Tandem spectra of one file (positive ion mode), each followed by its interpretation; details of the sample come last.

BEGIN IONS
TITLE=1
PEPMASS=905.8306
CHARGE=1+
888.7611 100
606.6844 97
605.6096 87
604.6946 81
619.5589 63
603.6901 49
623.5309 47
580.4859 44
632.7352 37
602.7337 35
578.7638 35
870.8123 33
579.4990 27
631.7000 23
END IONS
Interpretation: Ion formula C56H109N2O6+; adduct and structure open. This ion alone may not settle the call. Elutes at 1707 s.

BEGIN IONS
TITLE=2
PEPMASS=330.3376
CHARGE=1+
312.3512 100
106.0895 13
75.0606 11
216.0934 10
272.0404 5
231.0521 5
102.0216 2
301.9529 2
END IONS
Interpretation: Tentative composition C20H44NO2+. Some main peaks are unassigned, so the spectrum may be mixed. Elutes at 1730 s.

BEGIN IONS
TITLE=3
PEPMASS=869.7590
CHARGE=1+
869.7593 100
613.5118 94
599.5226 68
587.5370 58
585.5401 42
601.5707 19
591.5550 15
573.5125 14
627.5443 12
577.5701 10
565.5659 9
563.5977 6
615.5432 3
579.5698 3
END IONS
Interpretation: Ion formula C54H102NaO6+; adduct and structure open. This scan alone may not settle the call. Elutes at 1710 s.

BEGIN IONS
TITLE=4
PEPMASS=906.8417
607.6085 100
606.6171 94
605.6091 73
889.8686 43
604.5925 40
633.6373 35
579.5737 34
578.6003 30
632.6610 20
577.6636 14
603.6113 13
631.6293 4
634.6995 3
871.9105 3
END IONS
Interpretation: Tentative composition C57H110NO6+. What was isolated is the M+2 isotope of that ion. Elutes at 1720 s.

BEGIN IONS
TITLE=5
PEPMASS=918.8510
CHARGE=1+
619.6405 100 C42H83O2+
605.6190 59
617.6271 57 C42H81O2+
591.5737 36 C39H75O3+
901.9407 30
577.6068 28
645.6638 26
631.6255 16
603.6335 16
633.6329 14
563.6080 10
901.2846 7
589.5982 4
647.7335 4
END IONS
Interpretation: Tentative composition C58H112NO6+. Elutes at 1734 s.

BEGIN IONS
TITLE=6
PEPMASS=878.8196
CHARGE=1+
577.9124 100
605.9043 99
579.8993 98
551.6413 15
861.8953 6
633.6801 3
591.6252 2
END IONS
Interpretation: Tentative composition C55H108NO6+. Some main peaks are unassigned, so the spectrum may be mixed. Elutes at 1720 s.

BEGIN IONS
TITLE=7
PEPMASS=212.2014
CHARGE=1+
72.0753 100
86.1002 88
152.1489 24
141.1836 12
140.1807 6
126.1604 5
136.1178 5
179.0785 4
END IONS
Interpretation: Tentative composition C13H26NO+. Some main peaks are unassigned, so the spectrum may be mixed. Elutes at 1713 s.

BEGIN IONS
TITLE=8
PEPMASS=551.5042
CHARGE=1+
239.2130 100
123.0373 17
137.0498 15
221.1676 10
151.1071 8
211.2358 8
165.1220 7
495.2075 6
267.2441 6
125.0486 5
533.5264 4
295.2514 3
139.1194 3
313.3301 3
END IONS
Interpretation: Ion formula C35H67O4+; adduct and structure open. This scan alone may not settle the call. Elutes at 1700 s.

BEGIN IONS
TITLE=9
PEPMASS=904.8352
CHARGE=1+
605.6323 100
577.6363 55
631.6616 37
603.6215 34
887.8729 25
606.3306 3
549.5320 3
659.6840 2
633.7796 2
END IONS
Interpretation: Tentative composition C57H110NO6+. Elutes at 1718 s.

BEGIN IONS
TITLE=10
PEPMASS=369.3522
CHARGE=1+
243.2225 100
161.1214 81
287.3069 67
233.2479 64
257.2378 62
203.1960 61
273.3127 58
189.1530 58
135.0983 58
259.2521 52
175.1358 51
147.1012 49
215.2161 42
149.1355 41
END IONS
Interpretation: Ion formula C27H45+; adduct and structure open. This scan alone may not settle the call. Some main peaks are unassigned, so the spectrum may be mixed. Elutes at 1715 s.

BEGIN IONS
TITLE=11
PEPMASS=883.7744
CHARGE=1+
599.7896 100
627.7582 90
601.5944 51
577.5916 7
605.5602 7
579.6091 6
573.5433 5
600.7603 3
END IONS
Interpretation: Ion formula C55H104NaO6+; adduct and structure open. This scan alone may not settle the call. Elutes at 1722 s.

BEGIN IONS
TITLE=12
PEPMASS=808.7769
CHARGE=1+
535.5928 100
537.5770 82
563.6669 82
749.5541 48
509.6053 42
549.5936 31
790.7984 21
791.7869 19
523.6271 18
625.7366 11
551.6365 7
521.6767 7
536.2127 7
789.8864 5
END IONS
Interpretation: Tentative composition C51H102NO5+. This scan alone may not settle the call. Elutes at 1713 s.

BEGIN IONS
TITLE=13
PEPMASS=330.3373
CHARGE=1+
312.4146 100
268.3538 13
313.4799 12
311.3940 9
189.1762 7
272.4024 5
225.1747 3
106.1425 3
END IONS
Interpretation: Ion formula C20H44NO2+; adduct and structure open. Some main peaks are unassigned, so the spectrum may be mixed. Elutes at 1721 s.

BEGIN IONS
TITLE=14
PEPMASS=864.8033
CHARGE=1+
591.5712 100 C39H75O3+
565.5579 77 C37H73O3+
577.5583 70 C38H73O3+
563.5745 60
579.5869 36
605.5762 16
551.5744 12
847.8036 10
593.5787 7
619.6595 3
549.5242 3
578.2321 2
537.5518 2
END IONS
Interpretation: Tentative composition C54H106NO6+. Elutes at 1714 s.

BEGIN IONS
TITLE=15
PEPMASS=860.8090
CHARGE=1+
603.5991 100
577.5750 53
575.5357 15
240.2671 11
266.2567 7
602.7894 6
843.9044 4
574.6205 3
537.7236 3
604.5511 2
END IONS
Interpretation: Tentative composition C55H106NO5+. This scan alone may not settle the call. Elutes at 1732 s.

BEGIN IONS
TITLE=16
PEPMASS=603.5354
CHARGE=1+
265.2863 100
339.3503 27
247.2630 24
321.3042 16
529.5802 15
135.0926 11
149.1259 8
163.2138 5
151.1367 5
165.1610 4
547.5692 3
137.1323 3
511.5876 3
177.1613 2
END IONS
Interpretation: Ion formula C39H71O4+; adduct and structure open. This scan alone may not settle the call. Some main peaks are unassigned, so the spectrum may be mixed. Elutes at 1699 s.

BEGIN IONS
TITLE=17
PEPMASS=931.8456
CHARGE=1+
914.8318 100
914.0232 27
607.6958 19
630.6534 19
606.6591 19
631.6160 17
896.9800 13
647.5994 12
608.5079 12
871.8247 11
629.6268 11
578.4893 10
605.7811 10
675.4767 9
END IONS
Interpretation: Tentative composition C58H111N2O6+. This ion alone may not settle the call. Elutes at 1709 s.

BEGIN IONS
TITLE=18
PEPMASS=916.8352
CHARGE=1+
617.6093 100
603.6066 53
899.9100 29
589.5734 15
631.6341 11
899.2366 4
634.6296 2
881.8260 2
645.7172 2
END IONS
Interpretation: Ion formula C58H110NO6+; adduct and structure open. This scan alone may not settle the call. Elutes at 1706 s.

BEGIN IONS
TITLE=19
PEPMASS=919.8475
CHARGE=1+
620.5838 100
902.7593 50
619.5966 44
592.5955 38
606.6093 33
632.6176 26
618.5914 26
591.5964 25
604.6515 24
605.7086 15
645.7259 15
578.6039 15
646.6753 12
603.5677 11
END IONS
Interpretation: Tentative composition C57H111N2O6+. This ion alone may not settle the call. Elutes at 1731 s.

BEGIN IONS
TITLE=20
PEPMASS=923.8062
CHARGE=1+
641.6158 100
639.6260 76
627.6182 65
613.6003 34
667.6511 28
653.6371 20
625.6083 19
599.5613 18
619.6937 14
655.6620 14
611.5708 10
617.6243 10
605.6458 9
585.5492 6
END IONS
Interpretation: Ion formula C58H108NaO6+; adduct and structure open. This ion alone may not settle the call. Elutes at 1735 s.

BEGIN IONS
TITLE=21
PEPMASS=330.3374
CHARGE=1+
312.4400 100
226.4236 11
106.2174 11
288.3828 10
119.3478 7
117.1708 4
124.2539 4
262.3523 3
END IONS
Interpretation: Ion formula C20H44NO2+; adduct and structure open. This scan alone may not settle the call. Some main peaks are unassigned, so the spectrum may be mixed. Elutes at 1712 s.

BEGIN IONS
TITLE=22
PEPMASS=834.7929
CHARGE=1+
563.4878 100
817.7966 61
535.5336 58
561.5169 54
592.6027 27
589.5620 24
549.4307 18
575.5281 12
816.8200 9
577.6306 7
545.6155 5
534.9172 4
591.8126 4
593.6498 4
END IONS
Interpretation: Tentative composition C53H104NO5+. Elutes at 1712 s.

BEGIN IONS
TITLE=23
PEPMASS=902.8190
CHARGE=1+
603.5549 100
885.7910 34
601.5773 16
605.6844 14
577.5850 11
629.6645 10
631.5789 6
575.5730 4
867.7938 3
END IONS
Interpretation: Ion formula C57H108NO6+; adduct and structure open. Elutes at 1702 s.

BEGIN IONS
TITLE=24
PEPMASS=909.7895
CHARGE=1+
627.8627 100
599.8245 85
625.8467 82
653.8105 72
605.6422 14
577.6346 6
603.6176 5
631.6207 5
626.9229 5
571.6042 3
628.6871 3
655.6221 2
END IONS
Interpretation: Ion formula C57H106NaO6+; adduct and structure open. This scan alone may not settle the call. Some main peaks are unassigned, so the spectrum may be mixed. Elutes at 1719 s.

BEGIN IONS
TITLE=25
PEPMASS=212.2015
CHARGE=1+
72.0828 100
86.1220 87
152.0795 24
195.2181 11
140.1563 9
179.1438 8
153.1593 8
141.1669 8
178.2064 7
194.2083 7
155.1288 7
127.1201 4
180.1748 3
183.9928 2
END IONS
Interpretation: Tentative composition C13H26NO+. This scan alone may not settle the call. Some main peaks are unassigned, so the spectrum may be mixed. Elutes at 1735 s.

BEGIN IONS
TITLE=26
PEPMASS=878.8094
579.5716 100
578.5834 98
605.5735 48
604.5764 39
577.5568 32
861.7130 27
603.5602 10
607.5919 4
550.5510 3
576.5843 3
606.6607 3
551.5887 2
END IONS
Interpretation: Tentative composition C55H106NO6+. What was isolated is the M+2 isotope of that ion. Elutes at 1695 s.

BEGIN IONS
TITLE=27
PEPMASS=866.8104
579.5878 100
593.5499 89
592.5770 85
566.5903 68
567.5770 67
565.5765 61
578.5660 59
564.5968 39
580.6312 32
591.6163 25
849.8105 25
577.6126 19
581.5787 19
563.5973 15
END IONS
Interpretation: Tentative composition C54H106NO6+. What was isolated is the M+2 isotope of that ion. Elutes at 1711 s.

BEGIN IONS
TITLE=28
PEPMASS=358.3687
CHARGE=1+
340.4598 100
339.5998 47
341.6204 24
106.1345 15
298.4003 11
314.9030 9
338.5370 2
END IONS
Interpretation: Ion formula C22H48NO2+; adduct and structure open. Elutes at 1718 s.

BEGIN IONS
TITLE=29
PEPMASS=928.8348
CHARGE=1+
911.8710 100
629.6473 66
627.6090 43 C43H79O2+
603.6107 34 C41H79O2+
605.6302 32
893.8495 19
655.6627 10 C42H87O4+
631.6842 9
601.6460 7
577.5954 7 C39H77O2+
870.9045 6
910.5750 4
289.3050 4
657.8049 3
END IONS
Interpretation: Ion formula C59H110NO6+; adduct and structure open. Likely class: Glycerolipids. (p = 0.98). Elutes at 1705 s.

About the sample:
Sample origin: Homo sapiens
Mass spectrometer: LTQ Orbitrap Velos
Study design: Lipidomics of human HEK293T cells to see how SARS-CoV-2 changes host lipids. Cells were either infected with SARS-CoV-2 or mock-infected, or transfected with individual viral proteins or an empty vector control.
Strain: HEK293T
Time: 48 h
Material: cells
Study: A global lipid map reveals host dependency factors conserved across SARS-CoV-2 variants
